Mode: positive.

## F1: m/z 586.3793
strong (>30%): 199.1316 [C11H19O3+] 586.3792 [C27H56NO12+ precursor] 551.3416 [C27H51O11+ loss of H2O + NH3]
medium (5-30%): 133.0825 157.1046 177.1109 [C8H17O4+] 423.3221 89.0582 200.1319 415.1644 357.2004 221.1395 261.1132 387.2018 494.1783 325.1879 552.3458 215.1298 121.0995 175.1064 251.0985 316.8481 480.0844
weak (<5%): 189.0527 91.0516 334.0884 483.3164 [C23H47O10+ loss of C4H9NO2] 201.1382
Assignment: C27H56NO12+; most likely C27H52O12 as [M+NH4]+. No structure assigned. This scan alone may not settle the call. (p = 0.75). Elutes at 253 s.

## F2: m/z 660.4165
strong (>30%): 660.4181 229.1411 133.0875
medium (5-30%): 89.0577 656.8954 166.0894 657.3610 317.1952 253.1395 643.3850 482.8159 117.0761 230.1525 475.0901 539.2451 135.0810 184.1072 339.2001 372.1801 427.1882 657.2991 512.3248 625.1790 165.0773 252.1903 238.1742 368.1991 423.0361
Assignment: Best ion formula, uncertain: C30H62NO14+. This scan alone may not settle the call. Much of the strong signal is not assigned to this ion. Elutes at 256 s.

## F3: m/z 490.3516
strong (>30%): 490.3519 [C29H48NO5+ precursor] 430.3304 [C27H44NO3+ loss of C2H4O2]
medium (5-30%): 273.2217 [C19H29O+] 412.3215 [C27H42NO2+ loss of C2H6O3] 472.3438 161.1304 431.3329 89.0597 383.2990 473.3426 488.3444 147.1162 [C11H15+] 196.1266 282.1151 107.0491 [C7H7O+] 189.1251 401.3119
weak (<5%): 473.3153 469.3192 366.2905 488.2539 271.2041 [C19H27O+] 160.1237 199.1352 350.1566 384.3015 274.2260 213.1592
Assignment: Best ion formula, uncertain: C29H48NO5+. Likely class: Steroids and steroid derivatives. (p = 0.84). Elutes at 258 s.

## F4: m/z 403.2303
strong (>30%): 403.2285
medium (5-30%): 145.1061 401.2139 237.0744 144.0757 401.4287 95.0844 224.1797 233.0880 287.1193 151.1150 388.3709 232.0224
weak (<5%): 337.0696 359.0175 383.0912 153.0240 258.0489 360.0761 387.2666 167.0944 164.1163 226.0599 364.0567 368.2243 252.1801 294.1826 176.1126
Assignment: C24H35O3S+; most likely C24H34O3S as [M+H]+. No structure assigned. Elutes at 258 s.

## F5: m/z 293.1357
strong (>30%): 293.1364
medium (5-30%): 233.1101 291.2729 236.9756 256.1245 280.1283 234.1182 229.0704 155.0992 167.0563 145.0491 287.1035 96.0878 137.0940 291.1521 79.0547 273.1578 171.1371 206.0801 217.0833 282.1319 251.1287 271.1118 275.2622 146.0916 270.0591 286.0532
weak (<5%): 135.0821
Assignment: Best ion formula, uncertain: C14H22NaO5+. Elutes at 260 s.

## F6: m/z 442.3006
strong (>30%): 143.1064 [C8H15O2+]
medium (5-30%): 425.2769 442.3007 [C20H44NO9+ precursor] 426.2790 144.1090
weak (<5%): 177.1130 243.2076 427.2783
Assignment: Best ion formula, uncertain: C20H44NO9+. This ion alone may not settle the call. (p = 0.59). Elutes at 261 s.

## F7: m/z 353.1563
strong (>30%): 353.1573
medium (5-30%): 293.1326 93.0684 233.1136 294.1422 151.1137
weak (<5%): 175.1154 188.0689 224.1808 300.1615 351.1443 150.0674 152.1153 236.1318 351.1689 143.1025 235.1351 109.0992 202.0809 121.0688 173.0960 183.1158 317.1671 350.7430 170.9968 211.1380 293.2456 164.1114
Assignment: Best ion formula, uncertain: C16H26NaO7+. Elutes at 261 s.

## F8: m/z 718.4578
strong (>30%): 199.1327 [C11H19O3+] 718.4606 [C33H68NO15+ precursor]
medium (5-30%): 89.0583 200.1355 177.1172 683.4309 341.2093 [C22H29O3+] 133.0841 166.0541 716.3438 692.8016 193.0194 715.3846 204.0368 232.1290 554.1793
weak (<5%): 537.3216 289.1581 [C21H21O+] 459.2925 195.1417 487.3533 201.1495 400.0457 377.0952 657.0511 155.1065 [C9H15O2+] 452.9727 169.9846
Assignment: Best ion formula, uncertain: C33H68NO15+. This scan alone may not settle the call. (p = 0.81). Elutes at 261 s.

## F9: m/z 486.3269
strong (>30%): 143.1061 [C8H15O2+]
medium (5-30%): 486.3250 [C22H48NO10+ precursor] 469.2986 [C22H45O10+ loss of NH3] 133.0856 [C6H13O3+] 470.3002 144.1103 430.3407 412.3232 273.2188 433.1947
weak (<5%): 383.2902 275.1924 484.2310 472.3513 484.2751 89.0577 161.1367 437.2357 175.0816 177.1105 386.0687 469.3482 266.1617 312.0551 415.1959 441.1748 448.7372 187.1299
Assignment: Best ion formula, uncertain: C22H48NO10+. This ion alone may not settle the call. (p = 0.77). Elutes at 262 s.

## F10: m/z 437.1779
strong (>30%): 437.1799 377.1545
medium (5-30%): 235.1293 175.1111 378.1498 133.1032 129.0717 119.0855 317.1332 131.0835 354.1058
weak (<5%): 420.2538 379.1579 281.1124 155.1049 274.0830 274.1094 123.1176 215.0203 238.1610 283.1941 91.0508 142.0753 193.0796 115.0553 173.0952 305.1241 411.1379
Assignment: Best ion formula, uncertain: C20H30NaO9+. Elutes at 262 s.

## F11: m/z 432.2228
strong (>30%): 235.1326 [C14H19O3+ loss of C6H15NO6] 295.1516
medium (5-30%): 430.3320 412.3163 175.1107 [C12H15O+] 236.1426 [C17H18N+ loss of C3H16O9] 296.1638 [C19H22NO2+ loss of CH12O7] 133.1001 [C10H13+] 415.2825 413.3187 119.0868 129.0700 [C10H9+] 429.2529 297.2246 384.2406 167.0749 221.1785 113.0946 171.1273 97.1028
weak (<5%): 194.1276 140.1048 188.1475 422.2448 397.8259 112.0780 133.0655 [C9H9O+] 135.0423
Assignment: Best ion formula, uncertain: C20H34NO9+. (p = 0.83). Elutes at 263 s.

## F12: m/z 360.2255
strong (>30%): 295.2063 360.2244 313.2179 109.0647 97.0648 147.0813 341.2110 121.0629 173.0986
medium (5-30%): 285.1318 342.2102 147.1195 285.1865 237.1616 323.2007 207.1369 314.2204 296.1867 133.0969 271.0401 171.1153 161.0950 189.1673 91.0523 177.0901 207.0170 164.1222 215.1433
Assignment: Small ions: 133.0969 C5H13N2O2+, 109.0647 C7H9O+, 97.0648 C6H9O+. No formula scored well. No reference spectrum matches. Elutes at 264 s.

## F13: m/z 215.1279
strong (>30%): 95.0845 [C7H11+ loss of C4H8O4]
medium (5-30%): 93.0691 [C7H9+ loss of C4H10O4] 96.0906 215.1298 [C11H19O4+ precursor] 200.8583 131.9290 170.1582 156.1374 140.9915 201.0094 136.1313 151.0819 155.1049 197.1220 123.0775 141.9943 154.9410 112.0835 133.9244
Assignment: Best ion formula, uncertain: C11H19O4+. (p = 0.84). Elutes at 265 s.
Candidates for C11H18O4 [M+H]+, with the chance of each: 0.11 3-[(1R,2S)-2-acetyloxycyclobutyl]propyl acetate, CC(=O)OCCCC1CCC1OC(C)=O; 0.05 [2-(1-acetyloxyethyl)cyclopentyl] acetate, CC(=O)OC(C)C1CCCC1OC(C)=O; 0.04 dimethyl 1-methylcyclohexane-1,4-dicarboxylate, COC(=O)C1CCC(C)(C(=O)OC)CC1; 0.80 other

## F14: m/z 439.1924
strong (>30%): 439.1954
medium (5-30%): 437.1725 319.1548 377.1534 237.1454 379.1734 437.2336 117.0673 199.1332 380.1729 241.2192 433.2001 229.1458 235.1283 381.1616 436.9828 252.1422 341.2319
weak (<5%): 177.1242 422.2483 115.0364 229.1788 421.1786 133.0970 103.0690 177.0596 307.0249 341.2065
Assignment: Best ion formula, uncertain: C20H32NaO9+. This scan alone may not settle the call. Elutes at 265 s.

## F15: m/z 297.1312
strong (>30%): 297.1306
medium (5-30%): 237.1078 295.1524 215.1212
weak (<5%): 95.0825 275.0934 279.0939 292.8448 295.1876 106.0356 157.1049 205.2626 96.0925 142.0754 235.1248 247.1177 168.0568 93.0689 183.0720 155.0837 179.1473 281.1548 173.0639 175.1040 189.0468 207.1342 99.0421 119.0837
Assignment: Best ion formula, uncertain: C13H22NaO6+. Elutes at 266 s.

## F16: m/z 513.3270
strong (>30%): 143.1055 [C8H15O2+]
medium (5-30%): 133.0851 [C6H13O3+] 511.1680 511.2674 131.0844 [C10H11+] 213.1491 [C12H21O3+] 117.0845 181.0801 87.0443 [C4H7O2+] 499.8538 391.1999 171.0859 177.1078 381.1196 511.3038 145.1077 425.2758 [C20H41O9+ loss of C4H8O2] 100.9896 232.1284
weak (<5%): 179.1306 207.1751 316.9852 463.2589 159.1242 217.0851 [C13H13O3+] 237.1502 318.9446 319.2124 [C16H31O6+ loss of C8H18O5]
Assignment: Best ion formula, uncertain: C24H49O11+. (p = 0.58). Elutes at 266 s.

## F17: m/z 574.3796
strong (>30%): 143.1057 [C8H15O2+] 574.3784 [C26H56NO12+ precursor] 557.3522 [C26H53O12+ loss of NH3]
medium (5-30%): 558.3550 144.1111 89.0605 [C4H9O2+] 221.1422
weak (<5%): 133.0852 [C6H13O3+] 572.3989 177.1100 571.2463 275.1922 571.3193 466.1596
Assignment: C26H56NO12+; most likely C26H52O12 as [M+NH4]+. No structure assigned. This scan alone may not settle the call. (p = 0.92). Elutes at 267 s.
Candidates for C26H52O12 [M+NH4]+, with the chance of each: 0.38 CCCCCC(=O)OCCOCCOCCOCCOCCOCCOCCOCCOCCOCCO; 0.07 CCC(C)(C)C(=O)OCCOCCOCCOCCOCCOCCOCCOCCOCCOCCO; 0.55 other

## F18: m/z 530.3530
strong (>30%): 143.1056 [C8H15O2+] 530.3521 [C24H52NO11+ precursor] 513.3251 [C24H49O11+ loss of NH3]
medium (5-30%): 133.0839 144.1091 89.0588 [C4H9O2+] 527.2741 527.3378 177.1130 514.3298 528.3358
weak (<5%): 113.0631 134.1085 268.1334 [C17H18NO2+] 146.0692 173.1116 183.1879 231.1723 178.1160 213.1676 102.0651 135.1174 205.0753 345.2240 161.0090 269.1566 173.1376 511.3650
Assignment: C24H52NO11+; most likely C24H48O11 as [M+NH4]+. No structure assigned. This scan alone may not settle the call. (p = 0.92). Elutes at 267 s.
Candidates for C24H48O11 [M+NH4]+, with the chance of each: 0.39 CCCCCC(=O)OCCOCCOCCOCCOCCOCCOCCOCCOCCO; 0.06 CCC(C)CC(=O)OCCOCCOCCOCCOCCOCCOCCOCCOCCO (in silico); 0.55 other

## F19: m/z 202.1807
strong (>30%): 202.1808 [C11H24NO2+ precursor] 174.1856 [C10H24NO+ loss of CO]
medium (5-30%): 184.1691 [C11H22NO+ loss of H2O] 107.0885 188.1223 184.1439 185.1736 145.0898
weak (<5%): 90.0539 [C3H8NO2+ loss of C8H16] 91.0529 173.0951 155.0536 115.0579 156.1797 86.0596
Assignment: [M+H]+ of C11H23NO2; best candidate, uncertain: CCCCCC(CC)NC(C)C(=O)O. (p = 0.62). Elutes at 268 s.
Candidates for C11H23NO2 [M+H]+, with the chance of each: 0.62 CCCCCC(CC)NC(C)C(=O)O; 0.38 other

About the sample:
Organism or sample type: Homo sapiens
Acquired on: maXis
Study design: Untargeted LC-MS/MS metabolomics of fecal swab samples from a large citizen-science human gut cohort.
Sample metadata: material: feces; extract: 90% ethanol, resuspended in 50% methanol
Data set: AmericanGut3K dataset
